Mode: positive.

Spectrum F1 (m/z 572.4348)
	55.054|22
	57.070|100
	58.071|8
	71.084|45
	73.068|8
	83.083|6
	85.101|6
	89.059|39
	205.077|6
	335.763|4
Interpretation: Tentatively CCCCCCCCCCOCCOCCOCCOCCOCCOCCOCCOCCOCCO or a related isomer (C28H58O10, [M+NH4]+). Likely class: Organooxygen compounds. Retention 2.3 min.
Possible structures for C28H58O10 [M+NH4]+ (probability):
- 57% CCCCCCCCCCOCCOCCOCCOCCOCCOCCOCCOCCOCCO
- 43% none of these
Peak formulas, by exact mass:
- 89.059 = C4H9O2+
- 85.101 = C6H13+
- 71.084 = C5H11+
- 57.070 = C4H9+
- 55.054 = C4H7+

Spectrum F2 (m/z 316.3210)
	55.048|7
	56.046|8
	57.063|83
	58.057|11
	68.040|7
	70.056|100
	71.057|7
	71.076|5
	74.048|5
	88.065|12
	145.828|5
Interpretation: Composition C19H42NO2+; not identified further. This scan alone may not settle the call. Much of the strong signal is not assigned to this ion. Retention 2.3 min.

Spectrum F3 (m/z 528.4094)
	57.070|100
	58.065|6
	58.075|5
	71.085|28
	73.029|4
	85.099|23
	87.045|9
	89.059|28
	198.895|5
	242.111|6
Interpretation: Tentatively CCCCCCCCCCOCCOCCOCCOCCOCCOCCOCCOCCO or a related isomer (C26H54O9, [M+NH4]+). Likely class: Organooxygen compounds. Retention 2.3 min.
Possible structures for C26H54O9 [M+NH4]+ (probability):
- 61% CCCCCCCCCCOCCOCCOCCOCCOCCOCCOCCOCCO
- 39% none of these
Peak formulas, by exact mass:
- 89.059 = C4H9O2+
- 87.045 = C4H7O2+
- 73.029 = C3H5O2+
- 71.085 = C5H11+
- 57.070 = C4H9+

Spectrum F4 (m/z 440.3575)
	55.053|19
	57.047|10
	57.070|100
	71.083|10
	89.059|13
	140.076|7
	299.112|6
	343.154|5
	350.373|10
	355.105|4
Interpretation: Ion C22H50NO7+, likely [M+NH4]+ of C22H46O7; structure open. Likely class: Organooxygen compounds. Retention 2.3 min.
Possible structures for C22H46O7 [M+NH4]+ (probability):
- 50% CCCCCCCCCCOCCOCCOCCOCCOCCOCCO
- 50% none of these
Peak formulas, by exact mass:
- 89.059 = C4H9O2+
- 57.070 = C4H9+
- 55.053 = C4H7+

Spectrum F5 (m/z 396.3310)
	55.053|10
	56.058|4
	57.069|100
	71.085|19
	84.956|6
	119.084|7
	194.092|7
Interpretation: Tentative composition C20H46NO6+. Retention 2.3 min.
Possible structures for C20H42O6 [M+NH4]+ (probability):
- 16% 2-[2-[2-[2-(2-decoxyethoxy)ethoxy]ethoxy]ethoxy]ethanol, CCCCCCCCCCOCCOCCOCCOCCOCCO
- 6% CCCCC(CC)CCCOCCOCCOCCOCCOCCO
- 4% CCCCCCC(C)CCOCCOCCOCCOCCOCCO
- 74% none of these
Peak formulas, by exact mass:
- 119.084 = C9H11+
- 71.085 = C5H11+
- 57.069 = C4H9+
- 55.053 = C4H7+

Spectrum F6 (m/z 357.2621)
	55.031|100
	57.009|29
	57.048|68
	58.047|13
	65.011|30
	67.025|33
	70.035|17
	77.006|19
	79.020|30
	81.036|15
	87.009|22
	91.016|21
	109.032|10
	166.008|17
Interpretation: Tentative composition C20H37O5+. This scan alone may not settle the call. Much of the strong signal is not assigned to this ion. Retention 2.4 min.

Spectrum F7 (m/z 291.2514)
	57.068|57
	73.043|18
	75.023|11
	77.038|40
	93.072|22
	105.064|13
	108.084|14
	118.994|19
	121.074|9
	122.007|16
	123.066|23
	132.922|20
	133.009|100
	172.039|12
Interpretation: Tentative composition C16H35O4+. This scan alone may not settle the call. Much of the strong signal is not assigned to this ion. Retention 2.4 min.

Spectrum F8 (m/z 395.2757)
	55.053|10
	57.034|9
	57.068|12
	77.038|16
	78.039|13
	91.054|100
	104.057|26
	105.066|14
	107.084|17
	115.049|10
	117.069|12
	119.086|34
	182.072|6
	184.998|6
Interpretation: Ion C23H39O5+, likely [M+H]+ of C23H38O5; structure open. This scan alone may not settle the call. Retention 2.4 min.
Possible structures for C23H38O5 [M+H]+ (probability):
- 18% Gemeprost, CCCCC(C)(C)C(O)C=CC1C(O)CC(=O)C1CCCCC=CC(=O)OC
- 82% none of these
Peak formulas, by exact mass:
- 119.086 = C9H11+
- 117.069 = C9H9+
- 107.084 = C8H11+
- 91.054 = C7H7+
- 77.038 = C6H5+
- 57.068 = C4H9+
- 57.034 = C3H5O+
- 55.053 = C4H7+

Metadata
Organism: Antarctic bacteria
Acquired on: Agilent QTOF
Preparation in this study: In situ ethyl acetate extraction of 7-day cultures at 15 °C, dried, resuspended in methanol; 1 µL on Zorbax C8 RRHD column, water/acetonitrile gradient, Agilent QTOF MS/MS at 20 eV.
Data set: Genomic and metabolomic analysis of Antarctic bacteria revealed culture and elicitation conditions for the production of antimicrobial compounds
